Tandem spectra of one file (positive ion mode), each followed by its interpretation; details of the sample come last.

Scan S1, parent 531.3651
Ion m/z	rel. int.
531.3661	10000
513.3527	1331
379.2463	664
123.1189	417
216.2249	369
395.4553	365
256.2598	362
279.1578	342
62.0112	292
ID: Tentative composition C30H52NaO6+. Elutes at 5.4 min.

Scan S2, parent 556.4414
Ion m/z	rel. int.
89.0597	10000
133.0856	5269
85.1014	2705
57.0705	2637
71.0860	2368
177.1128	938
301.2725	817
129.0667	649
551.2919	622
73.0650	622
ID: [M+NH4]+ of C28H58O9; probably Octaethylene glycol monododecyl ether, CCCCCCCCCCCCOCCOCCOCCOCCOCCOCCOCCOCCO or a near isomer. Likely class: Organooxygen compounds. Estimated probability 0.74. Elutes at 7.0 min.
Chance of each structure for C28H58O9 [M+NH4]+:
  Octaethylene glycol monododecyl ether, CCCCCCCCCCCCOCCOCCOCCOCCOCCOCCOCCOCCO: 0.74
  none of these: 0.26
Fragment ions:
  301.2725 C18H37O3+
  177.1128 C8H17O4+
  133.0856 C6H13O3+
  89.0597 C4H9O2+
  85.1014 C6H13+
  73.0650 C4H9O+
  71.0860 C5H11+
  57.0705 C4H9+

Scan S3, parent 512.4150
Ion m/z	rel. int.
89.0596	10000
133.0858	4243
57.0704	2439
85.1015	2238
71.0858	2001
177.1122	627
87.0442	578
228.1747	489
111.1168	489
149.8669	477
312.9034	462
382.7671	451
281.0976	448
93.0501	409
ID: Tentatively Dodecylheptaglycol, CCCCCCCCCCCCOCCOCCOCCOCCOCCOCCOCCO or a related isomer (C26H54O8, [M+NH4]+). Estimated probability 0.52. Elutes at 7.0 min.
Chance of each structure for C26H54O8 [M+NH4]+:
  Dodecylheptaglycol, CCCCCCCCCCCCOCCOCCOCCOCCOCCOCCOCCO: 0.52
  none of these: 0.48
Fragment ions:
  228.1747 C16H22N+
  177.1122 C8H17O4+
  133.0858 C6H13O3+
  111.1168 C8H15+
  89.0596 C4H9O2+
  87.0442 C4H7O2+
  85.1015 C6H13+
  71.0858 C5H11+
  57.0704 C4H9+

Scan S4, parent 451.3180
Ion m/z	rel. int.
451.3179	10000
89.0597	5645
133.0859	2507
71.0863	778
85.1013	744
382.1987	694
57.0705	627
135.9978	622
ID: Tentative composition C23H48O6P+. Another ion of the same compound would help confirm this. Estimated probability 0.78. Elutes at 7.1 min.
Fragment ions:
  451.3179 precursor
  85.1013 C6H13+
  71.0863 C5H11+
  57.0705 C4H9+

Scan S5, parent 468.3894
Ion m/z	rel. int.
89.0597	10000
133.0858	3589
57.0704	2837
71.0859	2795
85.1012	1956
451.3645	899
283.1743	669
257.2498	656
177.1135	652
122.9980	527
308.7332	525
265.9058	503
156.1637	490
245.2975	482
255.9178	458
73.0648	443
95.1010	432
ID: Tentatively Hexaethylene glycol monododecyl ether, CCCCCCCCCCCCOCCOCCOCCOCCOCCOCCO or a related isomer (C24H50O7, [M+NH4]+). Likely class: Organooxygen compounds. Estimated probability 0.55. Elutes at 7.1 min.
Chance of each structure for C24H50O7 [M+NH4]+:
  Hexaethylene glycol monododecyl ether, CCCCCCCCCCCCOCCOCCOCCOCCOCCOCCO: 0.55
  none of these: 0.45
Fragment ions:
  451.3645 C24H51O7+ (NH3 lost)
  283.1743 C12H27O7+ (C12H27N lost)
  85.1012 C6H13+
  73.0648 C4H9O+
  71.0859 C5H11+
  57.0704 C4H9+

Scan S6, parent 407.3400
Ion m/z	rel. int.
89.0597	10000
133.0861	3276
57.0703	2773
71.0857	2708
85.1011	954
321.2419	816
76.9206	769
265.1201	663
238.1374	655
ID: Fragments with one fitting formula: 133.0861 C6H13O3+, 89.0597 C4H9O2+, 85.1011 C6H13+, 71.0857 C5H11+, 57.0703 C4H9+. No formula scored well. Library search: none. Elutes at 7.1 min.

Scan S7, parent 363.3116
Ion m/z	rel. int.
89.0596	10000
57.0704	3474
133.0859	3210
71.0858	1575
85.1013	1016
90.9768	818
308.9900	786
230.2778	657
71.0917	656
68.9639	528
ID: [M+H]+ of C20H42O5; probably 3,6,9,12-Tetraoxatetracosan-1-ol, CCCCCCCCCCCCOCCOCCOCCOCCO or a near isomer. Likely class: Organooxygen compounds. Estimated probability 0.89. Elutes at 7.1 min.
Chance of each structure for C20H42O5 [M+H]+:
  3,6,9,12-Tetraoxatetracosan-1-ol, CCCCCCCCCCCCOCCOCCOCCOCCO: 0.89
  none of these: 0.11
Fragment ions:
  85.1013 C6H13+
  71.0858 C5H11+
  57.0704 C4H9+

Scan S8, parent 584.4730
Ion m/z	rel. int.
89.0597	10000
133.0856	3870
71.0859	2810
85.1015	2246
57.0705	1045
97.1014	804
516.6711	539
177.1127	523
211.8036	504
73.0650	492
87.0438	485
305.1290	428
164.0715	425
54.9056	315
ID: Tentatively CCCCCCCCCCCCCCOCCOCCOCCOCCOCCOCCOCCOCCO or a related isomer (C30H62O9, [M+NH4]+). Likely class: Organooxygen compounds. Estimated probability 0.60. Elutes at 7.8 min.
Chance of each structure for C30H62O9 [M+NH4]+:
  CCCCCCCCCCCCCCOCCOCCOCCOCCOCCOCCOCCOCCO: 0.60
  none of these: 0.40
Fragment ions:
  177.1127 C8H17O4+
  133.0856 C6H13O3+
  97.1014 C7H13+
  89.0597 C4H9O2+
  87.0438 C4H7O2+
  85.1015 C6H13+
  73.0650 C4H9O+
  71.0859 C5H11+
  57.0705 C4H9+

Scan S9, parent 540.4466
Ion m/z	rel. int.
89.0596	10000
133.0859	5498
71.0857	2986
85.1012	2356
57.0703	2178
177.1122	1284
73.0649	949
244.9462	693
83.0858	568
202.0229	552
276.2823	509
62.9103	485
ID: Tentatively CCCCCCCCCCCCCCOCCOCCOCCOCCOCCOCCOCCO or a related isomer (C28H58O8, [M+NH4]+). Likely class: Organooxygen compounds. Estimated probability 0.61. Elutes at 7.8 min.
Chance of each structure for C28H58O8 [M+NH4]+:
  CCCCCCCCCCCCCCOCCOCCOCCOCCOCCOCCOCCO: 0.61
  none of these: 0.39
Fragment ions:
  85.1012 C6H13+
  83.0858 C6H11+
  73.0649 C4H9O+
  71.0857 C5H11+
  57.0703 C4H9+

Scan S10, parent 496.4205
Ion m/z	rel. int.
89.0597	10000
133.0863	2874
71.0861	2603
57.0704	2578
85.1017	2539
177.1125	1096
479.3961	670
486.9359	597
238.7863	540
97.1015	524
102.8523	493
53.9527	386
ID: Tentatively 3,6,9,12,15,18-Hexaoxadotriacontan-1-ol, CCCCCCCCCCCCCCOCCOCCOCCOCCOCCOCCO or a related isomer (C26H54O7, [M+NH4]+). Likely class: Organooxygen compounds. Estimated probability 0.58. Elutes at 7.8 min.
Chance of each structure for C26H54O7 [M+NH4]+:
  3,6,9,12,15,18-Hexaoxadotriacontan-1-ol, CCCCCCCCCCCCCCOCCOCCOCCOCCOCCOCCO: 0.58
  none of these: 0.42
Fragment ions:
  97.1015 C7H13+
  85.1017 C6H13+
  71.0861 C5H11+
  57.0704 C4H9+

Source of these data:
Organism or sample type: Rattus
Mass spectrometer: Q Exactive
Preparation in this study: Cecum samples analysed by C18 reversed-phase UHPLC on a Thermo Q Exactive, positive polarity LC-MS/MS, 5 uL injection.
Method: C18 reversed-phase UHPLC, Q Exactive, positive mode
Material: cecum
Study: SEED - Rat Cecum
Accession: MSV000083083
